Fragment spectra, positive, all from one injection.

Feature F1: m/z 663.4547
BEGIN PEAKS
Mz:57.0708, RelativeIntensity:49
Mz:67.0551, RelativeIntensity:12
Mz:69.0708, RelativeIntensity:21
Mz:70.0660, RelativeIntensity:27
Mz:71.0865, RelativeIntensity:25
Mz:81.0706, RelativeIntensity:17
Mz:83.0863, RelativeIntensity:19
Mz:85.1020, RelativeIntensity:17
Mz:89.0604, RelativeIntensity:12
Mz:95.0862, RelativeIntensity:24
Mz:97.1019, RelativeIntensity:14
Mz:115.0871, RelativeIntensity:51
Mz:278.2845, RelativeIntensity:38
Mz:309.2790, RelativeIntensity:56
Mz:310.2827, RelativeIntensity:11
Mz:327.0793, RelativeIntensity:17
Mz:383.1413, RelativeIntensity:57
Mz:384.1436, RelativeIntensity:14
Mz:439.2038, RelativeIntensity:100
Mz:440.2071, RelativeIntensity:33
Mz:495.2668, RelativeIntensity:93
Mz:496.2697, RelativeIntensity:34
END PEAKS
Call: Low-mass fragments fit 115.0871 C5H11N2O+, 97.1019 C7H13+, 95.0862 C7H11+, 89.0604 C4H9O2+, 85.1020 C6H13+, 83.0863 C6H11+, 81.0706 C6H9+, 71.0865 C5H11+, 70.0660 C4H8N+, 69.0708 C5H9+, 67.0551 C5H7+. Commonly read as 70.0660 (proline immonium), though other structures fit. Retention time: 1091 s.

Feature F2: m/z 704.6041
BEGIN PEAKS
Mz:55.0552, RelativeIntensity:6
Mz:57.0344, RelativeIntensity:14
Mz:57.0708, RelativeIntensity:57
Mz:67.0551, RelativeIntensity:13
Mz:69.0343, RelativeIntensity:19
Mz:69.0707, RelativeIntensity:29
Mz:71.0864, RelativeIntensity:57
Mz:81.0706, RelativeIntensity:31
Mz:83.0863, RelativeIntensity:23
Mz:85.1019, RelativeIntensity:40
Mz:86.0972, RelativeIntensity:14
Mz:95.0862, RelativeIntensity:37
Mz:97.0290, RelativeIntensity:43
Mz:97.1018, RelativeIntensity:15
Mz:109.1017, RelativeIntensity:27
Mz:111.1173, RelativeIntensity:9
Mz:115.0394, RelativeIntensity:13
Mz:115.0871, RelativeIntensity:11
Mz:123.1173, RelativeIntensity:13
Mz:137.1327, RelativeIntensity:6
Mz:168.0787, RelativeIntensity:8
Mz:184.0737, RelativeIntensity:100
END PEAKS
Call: Low-mass fragments fit 137.1327 C10H17+, 123.1173 C9H15+, 115.0871 C5H11N2O+, 115.0394 C5H7O3+, 111.1173 C8H15+, 109.1017 C8H13+, 97.1018 C7H13+, 97.0290 C5H5O2+, 95.0862 C7H11+, 86.0972 C5H12N+, 85.1019 C6H13+, 83.0863 C6H11+, 81.0706 C6H9+, 71.0864 C5H11+, 69.0707 C5H9+, 69.0343 C4H5O+, 67.0551 C5H7+, 57.0708 C4H9+, 57.0344 C3H5O+, 55.0552 C4H7+. Retention time: 1091 s.

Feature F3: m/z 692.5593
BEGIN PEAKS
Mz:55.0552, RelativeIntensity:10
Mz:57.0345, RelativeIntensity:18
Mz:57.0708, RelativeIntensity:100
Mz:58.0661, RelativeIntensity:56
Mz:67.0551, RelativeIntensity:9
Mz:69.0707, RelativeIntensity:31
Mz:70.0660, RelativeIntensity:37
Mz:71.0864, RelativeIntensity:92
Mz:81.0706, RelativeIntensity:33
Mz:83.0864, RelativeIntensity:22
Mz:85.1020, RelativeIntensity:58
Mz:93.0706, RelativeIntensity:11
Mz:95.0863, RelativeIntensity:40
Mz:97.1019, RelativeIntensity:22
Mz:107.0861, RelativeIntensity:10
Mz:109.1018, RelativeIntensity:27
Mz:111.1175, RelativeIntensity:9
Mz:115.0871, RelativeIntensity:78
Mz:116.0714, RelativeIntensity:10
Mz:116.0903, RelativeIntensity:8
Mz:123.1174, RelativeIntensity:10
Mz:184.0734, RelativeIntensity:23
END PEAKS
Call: Low-mass fragments fit 123.1174 C9H15+, 116.0714 C5H10NO2+, 115.0871 C5H11N2O+, 111.1175 C8H15+, 109.1018 C8H13+, 107.0861 C8H11+, 97.1019 C7H13+, 95.0863 C7H11+, 93.0706 C7H9+, 85.1020 C6H13+, 83.0864 C6H11+, 81.0706 C6H9+, 71.0864 C5H11+, 70.0660 C4H8N+, 69.0707 C5H9+, 67.0551 C5H7+. Commonly read as 70.0660 (proline immonium), though other structures fit. Retention time: 1094 s.

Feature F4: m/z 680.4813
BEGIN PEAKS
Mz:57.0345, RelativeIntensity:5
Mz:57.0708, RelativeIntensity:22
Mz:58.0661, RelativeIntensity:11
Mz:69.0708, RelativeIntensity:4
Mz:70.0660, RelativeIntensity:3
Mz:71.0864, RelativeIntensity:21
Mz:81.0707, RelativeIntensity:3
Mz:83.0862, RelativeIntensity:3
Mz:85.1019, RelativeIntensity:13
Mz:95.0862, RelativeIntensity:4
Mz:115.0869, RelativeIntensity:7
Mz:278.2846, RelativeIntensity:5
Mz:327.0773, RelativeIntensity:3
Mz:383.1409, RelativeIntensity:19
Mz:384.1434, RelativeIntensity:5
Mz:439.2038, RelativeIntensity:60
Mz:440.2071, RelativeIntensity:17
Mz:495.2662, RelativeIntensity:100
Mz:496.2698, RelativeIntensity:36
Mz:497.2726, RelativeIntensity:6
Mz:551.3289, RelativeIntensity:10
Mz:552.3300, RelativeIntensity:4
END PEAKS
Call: Tentative composition C42H67NO4P+. Another ion of the same compound would help confirm this. Retention time: 1095 s.
Peak assignments: 57.0345: C3H5O+; 57.0708: C4H9+; 71.0864: C5H11+; 85.1019: C6H13+; 95.0862: C7H11+; 278.2846: C19H36N+; 383.1409: C22H24O4P+; 439.2038: C26H32O4P+; 495.2662: C30H40O4P+; 551.3289: C34H48O4P+

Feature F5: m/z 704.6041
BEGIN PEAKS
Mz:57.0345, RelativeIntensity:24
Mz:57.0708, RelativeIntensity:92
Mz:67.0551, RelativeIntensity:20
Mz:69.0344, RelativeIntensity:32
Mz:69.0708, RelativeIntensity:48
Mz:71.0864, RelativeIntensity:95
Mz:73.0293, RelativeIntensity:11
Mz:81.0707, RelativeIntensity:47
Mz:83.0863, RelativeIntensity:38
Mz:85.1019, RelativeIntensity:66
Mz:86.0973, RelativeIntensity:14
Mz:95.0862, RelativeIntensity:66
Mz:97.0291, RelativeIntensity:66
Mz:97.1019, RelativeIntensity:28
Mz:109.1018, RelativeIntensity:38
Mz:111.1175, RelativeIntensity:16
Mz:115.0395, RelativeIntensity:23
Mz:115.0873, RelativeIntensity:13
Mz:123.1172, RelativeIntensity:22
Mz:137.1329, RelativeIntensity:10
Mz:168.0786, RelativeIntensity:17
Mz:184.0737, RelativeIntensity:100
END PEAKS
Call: Low-mass fragments fit 137.1329 C10H17+, 123.1172 C9H15+, 115.0873 C5H11N2O+, 115.0395 C5H7O3+, 111.1175 C8H15+, 109.1018 C8H13+, 97.1019 C7H13+, 97.0291 C5H5O2+, 95.0862 C7H11+, 86.0973 C5H12N+, 85.1019 C6H13+, 83.0863 C6H11+, 81.0707 C6H9+, 73.0293 C3H5O2+, 71.0864 C5H11+, 69.0708 C5H9+, 69.0344 C4H5O+, 67.0551 C5H7+. Retention time: 1095 s.

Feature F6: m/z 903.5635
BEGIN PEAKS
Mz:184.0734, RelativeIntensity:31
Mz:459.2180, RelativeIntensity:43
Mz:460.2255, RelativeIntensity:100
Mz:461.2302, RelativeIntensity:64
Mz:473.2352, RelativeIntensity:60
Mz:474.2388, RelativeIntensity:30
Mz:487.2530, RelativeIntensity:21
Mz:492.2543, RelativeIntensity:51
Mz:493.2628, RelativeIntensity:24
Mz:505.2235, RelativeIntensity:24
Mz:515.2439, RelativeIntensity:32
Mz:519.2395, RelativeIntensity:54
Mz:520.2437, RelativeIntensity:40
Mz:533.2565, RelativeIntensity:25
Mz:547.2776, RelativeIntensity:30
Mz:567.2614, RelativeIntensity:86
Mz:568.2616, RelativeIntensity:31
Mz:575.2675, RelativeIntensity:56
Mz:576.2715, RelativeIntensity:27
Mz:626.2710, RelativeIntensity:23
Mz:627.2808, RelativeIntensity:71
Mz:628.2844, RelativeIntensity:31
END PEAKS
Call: Not annotated. Retention time: 1096 s.

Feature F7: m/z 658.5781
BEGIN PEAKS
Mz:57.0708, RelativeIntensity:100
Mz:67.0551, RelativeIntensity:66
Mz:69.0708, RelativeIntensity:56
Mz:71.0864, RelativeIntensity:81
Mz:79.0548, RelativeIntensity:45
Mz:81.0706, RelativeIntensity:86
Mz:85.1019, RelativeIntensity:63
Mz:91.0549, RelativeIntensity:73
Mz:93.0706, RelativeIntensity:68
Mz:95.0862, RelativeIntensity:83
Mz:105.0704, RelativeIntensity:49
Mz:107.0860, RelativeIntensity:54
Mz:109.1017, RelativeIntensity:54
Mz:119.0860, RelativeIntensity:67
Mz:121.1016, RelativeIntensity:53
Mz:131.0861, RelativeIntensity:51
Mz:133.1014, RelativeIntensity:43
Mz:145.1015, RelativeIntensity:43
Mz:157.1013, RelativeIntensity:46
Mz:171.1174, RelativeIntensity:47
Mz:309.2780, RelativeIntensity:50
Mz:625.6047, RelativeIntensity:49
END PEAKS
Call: Tentative formulas, best first: C42H76NO4+ 0.62. If C42H76NO4+: peaks explained: 171.1174 C13H15+, 157.1013 C12H13+, 145.1015 C11H13+, 133.1014 C10H13+, 131.0861 C10H11+, 119.0860 C9H11+, 109.1017 C8H13+, 107.0860 C8H11+, 105.0704 C8H9+, 95.0862 C7H11+, 93.0706 C7H9+, 91.0549 C7H7+, 85.1019 C6H13+, 81.0706 C6H9+, 79.0548 C6H7+, 71.0864 C5H11+, 69.0708 C5H9+, 67.0551 C5H7+, 57.0708 C4H9+. Retention time: 1096 s.

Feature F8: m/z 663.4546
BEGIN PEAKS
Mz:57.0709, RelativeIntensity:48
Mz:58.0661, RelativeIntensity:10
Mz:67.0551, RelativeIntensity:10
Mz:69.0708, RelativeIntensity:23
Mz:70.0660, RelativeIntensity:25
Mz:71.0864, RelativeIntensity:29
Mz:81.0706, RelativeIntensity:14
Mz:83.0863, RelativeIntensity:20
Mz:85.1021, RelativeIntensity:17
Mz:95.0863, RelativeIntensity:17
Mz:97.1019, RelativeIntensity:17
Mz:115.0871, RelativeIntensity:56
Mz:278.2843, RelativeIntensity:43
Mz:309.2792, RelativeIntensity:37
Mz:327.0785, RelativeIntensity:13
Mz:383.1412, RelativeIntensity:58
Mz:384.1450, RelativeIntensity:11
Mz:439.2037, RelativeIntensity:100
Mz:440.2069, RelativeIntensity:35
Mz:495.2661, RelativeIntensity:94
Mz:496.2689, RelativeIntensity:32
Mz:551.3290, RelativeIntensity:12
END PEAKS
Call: Low-mass fragments fit 115.0871 C5H11N2O+, 97.1019 C7H13+, 95.0863 C7H11+, 85.1021 C6H13+, 83.0863 C6H11+, 81.0706 C6H9+, 71.0864 C5H11+, 70.0660 C4H8N+, 69.0708 C5H9+, 67.0551 C5H7+. Commonly read as 70.0660 (proline immonium), though other structures fit. Retention time: 1097 s.

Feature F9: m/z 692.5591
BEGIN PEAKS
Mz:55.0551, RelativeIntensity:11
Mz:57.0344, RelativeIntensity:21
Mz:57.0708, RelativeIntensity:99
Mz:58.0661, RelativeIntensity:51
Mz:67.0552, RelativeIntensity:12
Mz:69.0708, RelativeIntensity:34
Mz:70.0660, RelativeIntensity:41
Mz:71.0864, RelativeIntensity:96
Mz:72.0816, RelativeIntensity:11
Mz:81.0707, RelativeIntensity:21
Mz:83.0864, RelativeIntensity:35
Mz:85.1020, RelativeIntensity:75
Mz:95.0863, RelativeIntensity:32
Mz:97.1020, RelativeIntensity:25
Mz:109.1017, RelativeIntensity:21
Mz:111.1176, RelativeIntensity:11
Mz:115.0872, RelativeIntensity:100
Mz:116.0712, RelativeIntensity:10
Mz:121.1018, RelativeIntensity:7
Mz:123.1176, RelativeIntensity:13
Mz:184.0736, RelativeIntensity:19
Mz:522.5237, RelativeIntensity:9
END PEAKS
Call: Low-mass fragments fit 123.1176 C9H15+, 116.0712 C5H10NO2+, 115.0872 C5H11N2O+, 111.1176 C8H15+, 109.1017 C8H13+, 97.1020 C7H13+, 95.0863 C7H11+, 85.1020 C6H13+, 83.0864 C6H11+, 81.0707 C6H9+, 72.0816 C4H10N+, 71.0864 C5H11+, 70.0660 C4H8N+, 69.0708 C5H9+, 67.0552 C5H7+, 58.0661 C3H8N+, 57.0344 C3H5O+, 55.0551 C4H7+. Commonly read as 70.0660 (proline immonium), though other structures fit. Retention time: 1099 s.

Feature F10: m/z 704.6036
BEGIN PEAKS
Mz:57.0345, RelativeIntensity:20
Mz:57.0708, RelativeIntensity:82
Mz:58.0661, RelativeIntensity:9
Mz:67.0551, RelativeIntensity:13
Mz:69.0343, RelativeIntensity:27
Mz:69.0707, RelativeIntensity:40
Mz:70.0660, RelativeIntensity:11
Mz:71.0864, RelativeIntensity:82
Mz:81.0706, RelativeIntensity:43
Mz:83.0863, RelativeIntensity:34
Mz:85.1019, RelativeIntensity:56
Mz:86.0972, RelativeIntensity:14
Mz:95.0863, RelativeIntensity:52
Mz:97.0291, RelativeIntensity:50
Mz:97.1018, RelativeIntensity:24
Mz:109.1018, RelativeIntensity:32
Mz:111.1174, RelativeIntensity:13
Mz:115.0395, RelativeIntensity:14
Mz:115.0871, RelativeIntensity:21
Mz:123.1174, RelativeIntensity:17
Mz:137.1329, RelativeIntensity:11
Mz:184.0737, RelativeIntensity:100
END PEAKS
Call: Low-mass fragments fit 137.1329 C10H17+, 123.1174 C9H15+, 115.0871 C5H11N2O+, 115.0395 C5H7O3+, 111.1174 C8H15+, 109.1018 C8H13+, 97.1018 C7H13+, 97.0291 C5H5O2+, 95.0863 C7H11+, 86.0972 C5H12N+, 85.1019 C6H13+, 83.0863 C6H11+, 81.0706 C6H9+, 71.0864 C5H11+, 70.0660 C4H8N+, 69.0707 C5H9+, 69.0343 C4H5O+, 67.0551 C5H7+, 58.0661 C3H8N+, 57.0708 C4H9+. Retention time: 1099 s.

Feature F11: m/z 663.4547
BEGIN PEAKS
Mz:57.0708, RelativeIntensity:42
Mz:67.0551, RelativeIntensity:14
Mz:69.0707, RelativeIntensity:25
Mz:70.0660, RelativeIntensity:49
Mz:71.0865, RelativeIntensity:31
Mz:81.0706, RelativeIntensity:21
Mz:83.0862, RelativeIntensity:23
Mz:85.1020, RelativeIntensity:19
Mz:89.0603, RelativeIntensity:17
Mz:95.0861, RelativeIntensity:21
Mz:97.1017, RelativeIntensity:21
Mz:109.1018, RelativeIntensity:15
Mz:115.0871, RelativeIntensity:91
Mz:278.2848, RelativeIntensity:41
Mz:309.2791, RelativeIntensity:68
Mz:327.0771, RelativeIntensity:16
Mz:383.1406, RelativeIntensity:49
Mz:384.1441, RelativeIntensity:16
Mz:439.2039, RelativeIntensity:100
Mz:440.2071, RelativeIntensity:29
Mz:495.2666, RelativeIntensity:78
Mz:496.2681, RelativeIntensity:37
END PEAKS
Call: Low-mass fragments fit 115.0871 C5H11N2O+, 109.1018 C8H13+, 97.1017 C7H13+, 95.0861 C7H11+, 89.0603 C4H9O2+, 85.1020 C6H13+, 83.0862 C6H11+, 81.0706 C6H9+, 71.0865 C5H11+, 70.0660 C4H8N+, 69.0707 C5H9+, 67.0551 C5H7+. Commonly read as 89.0603 (polyethylene glycol unit), 70.0660 (proline immonium), though other structures fit. Retention time: 1100 s.

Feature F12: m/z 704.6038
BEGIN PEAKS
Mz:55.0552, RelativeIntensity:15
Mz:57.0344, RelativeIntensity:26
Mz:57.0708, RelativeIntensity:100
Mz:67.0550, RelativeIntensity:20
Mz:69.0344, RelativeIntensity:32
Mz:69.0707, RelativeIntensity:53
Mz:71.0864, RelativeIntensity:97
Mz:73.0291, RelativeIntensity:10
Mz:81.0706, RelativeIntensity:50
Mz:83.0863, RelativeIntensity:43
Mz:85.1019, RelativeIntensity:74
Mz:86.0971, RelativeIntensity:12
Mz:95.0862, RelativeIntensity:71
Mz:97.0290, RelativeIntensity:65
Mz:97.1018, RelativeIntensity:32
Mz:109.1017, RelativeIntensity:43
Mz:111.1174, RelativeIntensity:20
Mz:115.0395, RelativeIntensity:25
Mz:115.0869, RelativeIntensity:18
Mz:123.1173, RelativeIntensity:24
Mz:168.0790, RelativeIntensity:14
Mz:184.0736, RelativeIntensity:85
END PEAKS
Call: Low-mass fragments fit 123.1173 C9H15+, 115.0869 C5H11N2O+, 115.0395 C5H7O3+, 111.1174 C8H15+, 109.1017 C8H13+, 97.1018 C7H13+, 97.0290 C5H5O2+, 95.0862 C7H11+, 86.0971 C5H12N+, 85.1019 C6H13+, 83.0863 C6H11+, 81.0706 C6H9+, 73.0291 C3H5O2+, 71.0864 C5H11+, 69.0707 C5H9+, 69.0344 C4H5O+, 67.0550 C5H7+, 57.0708 C4H9+, 57.0344 C3H5O+. Retention time: 1101 s.

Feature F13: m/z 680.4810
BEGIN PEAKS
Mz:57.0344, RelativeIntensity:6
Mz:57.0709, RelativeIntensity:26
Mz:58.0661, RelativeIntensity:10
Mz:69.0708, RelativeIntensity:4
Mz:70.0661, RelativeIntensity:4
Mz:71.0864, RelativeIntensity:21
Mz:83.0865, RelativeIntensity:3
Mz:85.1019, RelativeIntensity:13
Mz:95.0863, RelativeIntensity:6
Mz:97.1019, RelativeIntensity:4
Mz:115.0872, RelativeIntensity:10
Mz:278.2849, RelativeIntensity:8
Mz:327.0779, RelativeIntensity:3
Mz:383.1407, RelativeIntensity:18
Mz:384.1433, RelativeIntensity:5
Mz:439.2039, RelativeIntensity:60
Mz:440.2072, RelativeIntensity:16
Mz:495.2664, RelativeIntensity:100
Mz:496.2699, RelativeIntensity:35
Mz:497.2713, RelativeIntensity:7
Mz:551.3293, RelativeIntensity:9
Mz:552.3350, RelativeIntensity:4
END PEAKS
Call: Tentative composition C42H67NO4P+. Another ion of the same compound would help confirm this. Retention time: 1101 s.
Peak assignments: 57.0344: C3H5O+; 57.0709: C4H9+; 69.0708: C5H9+; 71.0864: C5H11+; 85.1019: C6H13+; 95.0863: C7H11+; 278.2849: C19H36N+; 383.1407: C22H24O4P+; 439.2039: C26H32O4P+; 495.2664: C30H40O4P+; 551.3293: C34H48O4P+

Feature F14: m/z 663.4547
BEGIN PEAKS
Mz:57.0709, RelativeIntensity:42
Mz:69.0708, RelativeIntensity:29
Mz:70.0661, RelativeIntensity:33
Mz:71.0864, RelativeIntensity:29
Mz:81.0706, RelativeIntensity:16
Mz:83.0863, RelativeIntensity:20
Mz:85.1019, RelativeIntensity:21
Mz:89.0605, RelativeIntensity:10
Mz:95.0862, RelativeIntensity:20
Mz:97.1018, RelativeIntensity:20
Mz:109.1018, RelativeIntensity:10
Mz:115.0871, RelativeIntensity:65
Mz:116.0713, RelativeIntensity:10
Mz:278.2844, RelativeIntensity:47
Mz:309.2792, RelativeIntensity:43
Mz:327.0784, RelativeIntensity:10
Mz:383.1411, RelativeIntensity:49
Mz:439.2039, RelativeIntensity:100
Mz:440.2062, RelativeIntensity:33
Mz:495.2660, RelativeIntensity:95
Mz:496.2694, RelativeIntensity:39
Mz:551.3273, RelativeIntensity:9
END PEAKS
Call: Low-mass fragments fit 116.0713 C5H10NO2+, 115.0871 C5H11N2O+, 109.1018 C8H13+, 97.1018 C7H13+, 95.0862 C7H11+, 89.0605 C4H9O2+, 85.1019 C6H13+, 83.0863 C6H11+, 81.0706 C6H9+, 71.0864 C5H11+, 70.0661 C4H8N+, 69.0708 C5H9+. Commonly read as 70.0661 (proline immonium), though other structures fit. Retention time: 1103 s.

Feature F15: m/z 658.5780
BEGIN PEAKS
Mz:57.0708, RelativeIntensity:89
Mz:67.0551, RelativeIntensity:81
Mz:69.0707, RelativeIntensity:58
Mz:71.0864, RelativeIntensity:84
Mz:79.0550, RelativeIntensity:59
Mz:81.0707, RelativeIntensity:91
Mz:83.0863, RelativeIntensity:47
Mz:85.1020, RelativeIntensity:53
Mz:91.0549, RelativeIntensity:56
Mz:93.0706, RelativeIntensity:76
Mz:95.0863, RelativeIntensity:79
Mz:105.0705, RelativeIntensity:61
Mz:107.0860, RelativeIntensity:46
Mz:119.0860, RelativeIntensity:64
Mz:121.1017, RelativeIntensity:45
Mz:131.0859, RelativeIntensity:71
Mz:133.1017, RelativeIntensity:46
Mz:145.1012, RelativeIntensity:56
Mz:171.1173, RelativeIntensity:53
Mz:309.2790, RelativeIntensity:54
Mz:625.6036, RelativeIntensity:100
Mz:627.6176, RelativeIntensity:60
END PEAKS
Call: Low-mass fragments fit 171.1173 C13H15+, 145.1012 C11H13+, 133.1017 C10H13+, 131.0859 C10H11+, 119.0860 C9H11+, 107.0860 C8H11+, 105.0705 C8H9+, 95.0863 C7H11+, 93.0706 C7H9+, 91.0549 C7H7+, 85.1020 C6H13+, 83.0863 C6H11+, 81.0707 C6H9+, 79.0550 C6H7+, 71.0864 C5H11+, 69.0707 C5H9+, 67.0551 C5H7+, 57.0708 C4H9+. Commonly read as 91.0549 (benzyl or tropylium), though other structures fit. Retention time: 1103 s.

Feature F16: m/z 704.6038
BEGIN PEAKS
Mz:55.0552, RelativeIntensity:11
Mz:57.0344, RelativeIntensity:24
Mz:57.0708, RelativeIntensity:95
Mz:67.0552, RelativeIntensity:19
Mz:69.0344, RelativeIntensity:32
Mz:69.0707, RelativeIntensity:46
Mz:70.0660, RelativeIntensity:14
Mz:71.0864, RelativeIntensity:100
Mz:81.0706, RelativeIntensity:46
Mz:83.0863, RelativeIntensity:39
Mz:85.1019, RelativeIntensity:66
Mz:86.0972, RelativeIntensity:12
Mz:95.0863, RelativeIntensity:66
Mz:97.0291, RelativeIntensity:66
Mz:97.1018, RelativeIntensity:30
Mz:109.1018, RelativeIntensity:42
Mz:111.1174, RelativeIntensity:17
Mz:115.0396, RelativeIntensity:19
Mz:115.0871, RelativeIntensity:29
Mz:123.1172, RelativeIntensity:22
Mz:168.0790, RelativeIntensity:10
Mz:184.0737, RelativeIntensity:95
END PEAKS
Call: Low-mass fragments fit 123.1172 C9H15+, 115.0871 C5H11N2O+, 115.0396 C5H7O3+, 111.1174 C8H15+, 109.1018 C8H13+, 97.1018 C7H13+, 97.0291 C5H5O2+, 95.0863 C7H11+, 86.0972 C5H12N+, 85.1019 C6H13+, 83.0863 C6H11+, 81.0706 C6H9+, 71.0864 C5H11+, 70.0660 C4H8N+, 69.0707 C5H9+, 69.0344 C4H5O+, 67.0552 C5H7+, 57.0344 C3H5O+. Retention time: 1105 s.

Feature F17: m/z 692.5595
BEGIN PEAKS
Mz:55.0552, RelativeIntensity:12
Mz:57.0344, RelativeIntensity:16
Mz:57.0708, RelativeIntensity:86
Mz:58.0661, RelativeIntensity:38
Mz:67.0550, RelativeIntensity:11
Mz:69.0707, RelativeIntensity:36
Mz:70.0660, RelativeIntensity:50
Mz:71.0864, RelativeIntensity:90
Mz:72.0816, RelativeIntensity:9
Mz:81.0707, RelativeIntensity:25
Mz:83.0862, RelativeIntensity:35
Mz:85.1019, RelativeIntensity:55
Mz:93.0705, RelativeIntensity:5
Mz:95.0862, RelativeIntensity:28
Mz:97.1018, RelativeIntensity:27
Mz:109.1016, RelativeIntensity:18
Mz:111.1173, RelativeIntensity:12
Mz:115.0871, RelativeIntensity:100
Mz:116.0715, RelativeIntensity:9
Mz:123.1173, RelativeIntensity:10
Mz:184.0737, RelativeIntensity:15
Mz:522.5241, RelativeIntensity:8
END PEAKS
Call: Low-mass fragments fit 123.1173 C9H15+, 116.0715 C5H10NO2+, 115.0871 C5H11N2O+, 111.1173 C8H15+, 109.1016 C8H13+, 97.1018 C7H13+, 95.0862 C7H11+, 93.0705 C7H9+, 85.1019 C6H13+, 83.0862 C6H11+, 81.0707 C6H9+, 72.0816 C4H10N+, 71.0864 C5H11+, 70.0660 C4H8N+, 69.0707 C5H9+, 67.0550 C5H7+, 58.0661 C3H8N+, 57.0708 C4H9+, 57.0344 C3H5O+. Commonly read as 70.0660 (proline immonium), though other structures fit. Retention time: 1105 s.

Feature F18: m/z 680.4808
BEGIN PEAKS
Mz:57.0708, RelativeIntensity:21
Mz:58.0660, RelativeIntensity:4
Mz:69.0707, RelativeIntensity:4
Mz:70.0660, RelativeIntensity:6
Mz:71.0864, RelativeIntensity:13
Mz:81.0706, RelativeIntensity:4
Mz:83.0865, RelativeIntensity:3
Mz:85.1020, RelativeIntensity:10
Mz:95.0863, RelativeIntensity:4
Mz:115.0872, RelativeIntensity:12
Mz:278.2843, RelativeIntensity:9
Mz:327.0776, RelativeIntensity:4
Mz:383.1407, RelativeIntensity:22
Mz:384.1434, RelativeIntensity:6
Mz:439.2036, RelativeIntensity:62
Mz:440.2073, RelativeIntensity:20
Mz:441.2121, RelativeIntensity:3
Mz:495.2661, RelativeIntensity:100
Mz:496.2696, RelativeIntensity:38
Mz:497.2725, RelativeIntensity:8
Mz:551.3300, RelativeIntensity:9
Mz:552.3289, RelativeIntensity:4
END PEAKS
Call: Tentative composition C42H67NO4P+. Another ion of the same compound would help confirm this. Retention time: 1107 s.
Peak assignments: 57.0708: C4H9+; 71.0864: C5H11+; 81.0706: C6H9+; 85.1020: C6H13+; 278.2843: C19H36N+; 383.1407: C22H24O4P+; 439.2036: C26H32O4P+; 495.2661: C30H40O4P+; 551.3300: C34H48O4P+

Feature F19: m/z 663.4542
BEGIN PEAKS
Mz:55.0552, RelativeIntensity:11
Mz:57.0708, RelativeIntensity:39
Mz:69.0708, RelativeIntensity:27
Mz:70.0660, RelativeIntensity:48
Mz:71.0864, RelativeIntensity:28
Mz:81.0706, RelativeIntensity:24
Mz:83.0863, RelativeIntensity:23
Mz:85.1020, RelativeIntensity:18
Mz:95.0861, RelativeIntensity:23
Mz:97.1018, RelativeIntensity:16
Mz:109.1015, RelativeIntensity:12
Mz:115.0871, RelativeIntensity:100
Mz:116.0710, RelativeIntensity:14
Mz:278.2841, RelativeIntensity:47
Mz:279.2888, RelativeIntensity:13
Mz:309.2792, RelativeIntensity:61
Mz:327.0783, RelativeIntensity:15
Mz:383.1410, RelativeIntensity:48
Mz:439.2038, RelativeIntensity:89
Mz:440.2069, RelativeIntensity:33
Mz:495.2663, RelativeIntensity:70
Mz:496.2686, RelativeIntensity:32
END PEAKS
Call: Low-mass fragments fit 116.0710 C5H10NO2+, 115.0871 C5H11N2O+, 109.1015 C8H13+, 97.1018 C7H13+, 95.0861 C7H11+, 85.1020 C6H13+, 83.0863 C6H11+, 81.0706 C6H9+, 71.0864 C5H11+, 70.0660 C4H8N+, 69.0708 C5H9+, 55.0552 C4H7+. Commonly read as 70.0660 (proline immonium), though other structures fit. Retention time: 1107 s.

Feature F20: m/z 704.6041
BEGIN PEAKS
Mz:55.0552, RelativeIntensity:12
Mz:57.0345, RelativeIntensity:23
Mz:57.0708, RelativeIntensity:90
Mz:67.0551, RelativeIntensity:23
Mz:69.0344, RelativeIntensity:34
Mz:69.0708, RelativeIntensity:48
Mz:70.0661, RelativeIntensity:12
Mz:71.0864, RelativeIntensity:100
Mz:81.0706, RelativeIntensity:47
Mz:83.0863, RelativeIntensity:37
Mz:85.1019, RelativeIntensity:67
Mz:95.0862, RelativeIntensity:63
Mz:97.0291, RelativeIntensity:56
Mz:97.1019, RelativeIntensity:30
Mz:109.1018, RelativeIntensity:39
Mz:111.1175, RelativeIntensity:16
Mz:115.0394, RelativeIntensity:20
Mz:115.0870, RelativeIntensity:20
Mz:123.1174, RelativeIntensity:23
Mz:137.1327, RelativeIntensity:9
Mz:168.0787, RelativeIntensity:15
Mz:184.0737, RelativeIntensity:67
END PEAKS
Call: Low-mass fragments fit 137.1327 C10H17+, 123.1174 C9H15+, 115.0870 C5H11N2O+, 115.0394 C5H7O3+, 111.1175 C8H15+, 109.1018 C8H13+, 97.1019 C7H13+, 97.0291 C5H5O2+, 95.0862 C7H11+, 85.1019 C6H13+, 83.0863 C6H11+, 81.0706 C6H9+, 71.0864 C5H11+, 70.0661 C4H8N+, 69.0708 C5H9+, 69.0344 C4H5O+, 67.0551 C5H7+. Retention time: 1108 s.

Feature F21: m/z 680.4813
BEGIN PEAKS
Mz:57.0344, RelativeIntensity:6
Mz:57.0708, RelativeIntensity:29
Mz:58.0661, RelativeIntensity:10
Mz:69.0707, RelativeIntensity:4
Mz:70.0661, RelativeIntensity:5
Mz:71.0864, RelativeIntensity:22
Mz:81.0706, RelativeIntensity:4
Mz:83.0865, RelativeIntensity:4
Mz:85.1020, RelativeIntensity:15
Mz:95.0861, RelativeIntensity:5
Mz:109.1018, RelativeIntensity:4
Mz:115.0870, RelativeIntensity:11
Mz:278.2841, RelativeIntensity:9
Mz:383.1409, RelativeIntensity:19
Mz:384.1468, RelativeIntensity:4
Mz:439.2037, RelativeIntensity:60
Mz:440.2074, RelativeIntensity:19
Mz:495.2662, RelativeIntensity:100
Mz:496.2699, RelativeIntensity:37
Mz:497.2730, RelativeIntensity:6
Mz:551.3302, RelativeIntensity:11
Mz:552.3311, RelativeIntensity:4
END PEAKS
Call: Tentative composition C42H67NO4P+. Another ion of the same compound would help confirm this. Retention time: 1108 s.
Peak assignments: 57.0344: C3H5O+; 57.0708: C4H9+; 69.0707: C5H9+; 71.0864: C5H11+; 83.0865: C6H11+; 85.1020: C6H13+; 95.0861: C7H11+; 278.2841: C19H36N+; 383.1409: C22H24O4P+; 439.2037: C26H32O4P+; 495.2662: C30H40O4P+; 551.3302: C34H48O4P+

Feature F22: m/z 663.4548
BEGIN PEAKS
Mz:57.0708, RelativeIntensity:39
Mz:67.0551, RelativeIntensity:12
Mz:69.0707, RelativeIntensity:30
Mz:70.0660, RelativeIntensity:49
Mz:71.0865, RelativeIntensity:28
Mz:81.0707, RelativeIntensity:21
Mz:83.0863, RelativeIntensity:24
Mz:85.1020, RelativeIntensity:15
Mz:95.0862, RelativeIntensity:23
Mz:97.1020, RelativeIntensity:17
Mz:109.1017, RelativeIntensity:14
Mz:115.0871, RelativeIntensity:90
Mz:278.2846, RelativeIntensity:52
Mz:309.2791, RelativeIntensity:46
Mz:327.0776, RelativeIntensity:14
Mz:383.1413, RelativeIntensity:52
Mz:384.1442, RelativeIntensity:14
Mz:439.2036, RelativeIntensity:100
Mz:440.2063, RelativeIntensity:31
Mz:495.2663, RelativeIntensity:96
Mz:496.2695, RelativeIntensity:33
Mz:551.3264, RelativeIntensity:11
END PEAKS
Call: Low-mass fragments fit 115.0871 C5H11N2O+, 109.1017 C8H13+, 97.1020 C7H13+, 95.0862 C7H11+, 85.1020 C6H13+, 83.0863 C6H11+, 81.0707 C6H9+, 71.0865 C5H11+, 70.0660 C4H8N+, 69.0707 C5H9+, 67.0551 C5H7+, 57.0708 C4H9+. Commonly read as 70.0660 (proline immonium), though other structures fit. Retention time: 1109 s.

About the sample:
Source: Theonella swinhoei
MS platform: Q Exactive
Preparation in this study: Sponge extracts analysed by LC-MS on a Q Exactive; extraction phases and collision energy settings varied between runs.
Extract: 3-phase extraction
Data set: Theonella swinhoei (white chemotype)
